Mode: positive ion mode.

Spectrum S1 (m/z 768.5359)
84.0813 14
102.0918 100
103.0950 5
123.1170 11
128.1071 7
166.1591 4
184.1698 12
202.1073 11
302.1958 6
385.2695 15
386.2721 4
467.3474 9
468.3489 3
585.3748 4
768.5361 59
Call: Low-mass fragments fit 128.1071 C7H14NO+, 102.0918 C5H12NO+, 84.0813 C5H10N+. RT 125 s.

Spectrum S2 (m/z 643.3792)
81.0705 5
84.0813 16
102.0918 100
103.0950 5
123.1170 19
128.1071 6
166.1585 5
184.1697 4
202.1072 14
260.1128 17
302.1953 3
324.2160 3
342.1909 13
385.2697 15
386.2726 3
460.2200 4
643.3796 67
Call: Low-mass fragments fit 128.1071 C7H14NO+, 102.0918 C5H12NO+, 84.0813 C5H10N+. Often a marker: 84.0813 (lysine or pipecolate immonium); isomers are possible. Ranked ion formulas (unconfirmed): C32H55N2O11+, score 0.23. RT 121 s.

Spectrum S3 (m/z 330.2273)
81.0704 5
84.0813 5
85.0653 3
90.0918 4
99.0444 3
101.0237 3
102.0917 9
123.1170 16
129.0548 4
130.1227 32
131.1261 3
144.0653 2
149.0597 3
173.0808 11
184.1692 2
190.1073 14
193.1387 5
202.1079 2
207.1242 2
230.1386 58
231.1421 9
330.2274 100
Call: Ion C17H32NO5+, likely [M+H]+ of C17H31NO5; structure open. RT 124 s.
Candidates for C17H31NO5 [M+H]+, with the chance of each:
- CCOC(=O)CCC(=O)OCCN1C(C)(C)CC(O)CC1(C)C (in silico), p=0.15
- CCOC(=O)CCC(=O)OC(C)N1C(C)(C)CC(O)CC1(C)C, p=0.09
- something else, p=0.76

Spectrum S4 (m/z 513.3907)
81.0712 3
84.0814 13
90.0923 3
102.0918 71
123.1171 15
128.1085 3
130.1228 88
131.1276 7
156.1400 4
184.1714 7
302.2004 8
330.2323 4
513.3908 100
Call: Ion C28H53N2O6+, likely [M+H]+ of C28H52N2O6; structure open. A better scan would help confirm this. RT 127 s.

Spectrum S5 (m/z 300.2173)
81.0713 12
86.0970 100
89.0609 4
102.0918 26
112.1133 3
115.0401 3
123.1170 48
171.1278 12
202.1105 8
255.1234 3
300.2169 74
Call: Low-mass fragments fit 102.0918 C5H12NO+, 86.0970 C5H12N+. Often a marker: 86.0970 (leucine or isoleucine immonium); isomers are possible. Ranked ion formulas (unconfirmed): C16H30NO4+, score 0.63. The first would be C16H29NO4 as [M+H]+. RT 122 s.

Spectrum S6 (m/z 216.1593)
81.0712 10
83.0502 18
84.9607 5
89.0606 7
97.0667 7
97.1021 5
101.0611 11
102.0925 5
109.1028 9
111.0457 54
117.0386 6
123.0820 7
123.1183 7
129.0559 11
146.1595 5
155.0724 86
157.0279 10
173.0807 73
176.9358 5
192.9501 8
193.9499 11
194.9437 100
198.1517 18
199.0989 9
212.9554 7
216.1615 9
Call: Composition C11H22NO3+; not identified further. A better scan would help confirm this. Much of the strong signal is not assigned to this ion. RT 128 s.

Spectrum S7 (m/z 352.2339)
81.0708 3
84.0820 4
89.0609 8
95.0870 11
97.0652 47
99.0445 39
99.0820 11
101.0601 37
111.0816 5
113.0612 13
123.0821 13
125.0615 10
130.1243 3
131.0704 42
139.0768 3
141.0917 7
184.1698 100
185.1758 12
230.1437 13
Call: Composition C16H34NO7+; not identified further. A better scan would help confirm this. RT 123 s.

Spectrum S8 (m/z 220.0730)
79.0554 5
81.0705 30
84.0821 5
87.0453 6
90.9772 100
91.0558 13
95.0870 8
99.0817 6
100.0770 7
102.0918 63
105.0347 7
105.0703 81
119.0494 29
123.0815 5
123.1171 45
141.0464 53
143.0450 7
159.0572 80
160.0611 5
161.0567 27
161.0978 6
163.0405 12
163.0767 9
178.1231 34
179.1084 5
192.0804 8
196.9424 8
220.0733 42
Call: Low-mass fragments fit 143.0450 C5H7N2O3+, 105.0703 C8H9+, 102.0918 C5H12NO+, 81.0705 C6H9+. RT 122 s.

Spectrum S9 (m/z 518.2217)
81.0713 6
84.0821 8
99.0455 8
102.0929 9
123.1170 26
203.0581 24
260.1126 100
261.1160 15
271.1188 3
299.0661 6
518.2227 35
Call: Likely siloxane background ion. A better scan would help confirm this. RT 128 s.

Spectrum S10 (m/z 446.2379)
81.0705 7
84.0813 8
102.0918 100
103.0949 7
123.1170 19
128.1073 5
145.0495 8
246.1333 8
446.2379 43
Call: Tentative composition C21H36NO9+. RT 129 s.
Candidates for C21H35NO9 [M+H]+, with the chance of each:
- CC1(C)CC(OC(=O)CCC(=O)OCCOC(=O)CCC(=O)O)CC(C)(C)N1CCO (in silico), p=0.21
- something else, p=0.79

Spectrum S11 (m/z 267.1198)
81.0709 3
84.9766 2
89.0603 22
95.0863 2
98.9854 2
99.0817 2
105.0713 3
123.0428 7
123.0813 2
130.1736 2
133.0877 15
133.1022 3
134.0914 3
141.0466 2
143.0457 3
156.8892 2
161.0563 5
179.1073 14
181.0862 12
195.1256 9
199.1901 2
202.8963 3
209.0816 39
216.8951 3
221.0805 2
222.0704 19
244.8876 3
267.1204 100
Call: Tentative composition C12H20NaO5+. RT 122 s.

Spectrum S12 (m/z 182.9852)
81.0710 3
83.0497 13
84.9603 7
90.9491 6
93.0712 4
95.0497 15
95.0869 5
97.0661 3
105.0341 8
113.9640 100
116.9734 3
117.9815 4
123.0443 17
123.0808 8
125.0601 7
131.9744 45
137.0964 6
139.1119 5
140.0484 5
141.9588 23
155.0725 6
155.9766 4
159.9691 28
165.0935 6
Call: Probably not a sample metabolite as such: iron adduct ion, FeC5H7N2O2+. RT 123 s.

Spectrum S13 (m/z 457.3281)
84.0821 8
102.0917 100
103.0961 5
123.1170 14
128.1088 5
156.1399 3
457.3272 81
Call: Low-mass fragments fit 102.0917 C5H12NO+. RT 123 s.

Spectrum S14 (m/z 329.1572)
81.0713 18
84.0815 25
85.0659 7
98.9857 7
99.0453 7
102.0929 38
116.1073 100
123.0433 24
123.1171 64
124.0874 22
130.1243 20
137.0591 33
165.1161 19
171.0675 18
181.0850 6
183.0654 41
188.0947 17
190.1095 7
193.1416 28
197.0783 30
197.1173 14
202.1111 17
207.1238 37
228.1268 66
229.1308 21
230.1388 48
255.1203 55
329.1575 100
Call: Low-mass fragments fit 124.0874 C6H10N3+, 116.1073 C6H14NO+, 84.0815 C5H10N+. Often a marker: 84.0815 (lysine or pipecolate immonium); isomers are possible. RT 129 s.

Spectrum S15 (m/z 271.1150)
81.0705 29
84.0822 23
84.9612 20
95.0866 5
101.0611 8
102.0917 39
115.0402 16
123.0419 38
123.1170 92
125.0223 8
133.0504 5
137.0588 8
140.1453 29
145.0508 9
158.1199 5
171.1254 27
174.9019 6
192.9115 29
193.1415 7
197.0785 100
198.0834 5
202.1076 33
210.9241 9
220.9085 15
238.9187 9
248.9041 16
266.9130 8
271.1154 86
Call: Low-mass fragments fit 102.0917 C5H12NO+, 81.0705 C6H9+. RT 126 s.

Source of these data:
Listed for the study as a whole: Homo sapiens, environmental samples
Instrument: Orbitrap (Q-Exactive)
Study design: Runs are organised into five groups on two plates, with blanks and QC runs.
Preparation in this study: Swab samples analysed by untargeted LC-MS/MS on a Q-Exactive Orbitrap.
Material: swab
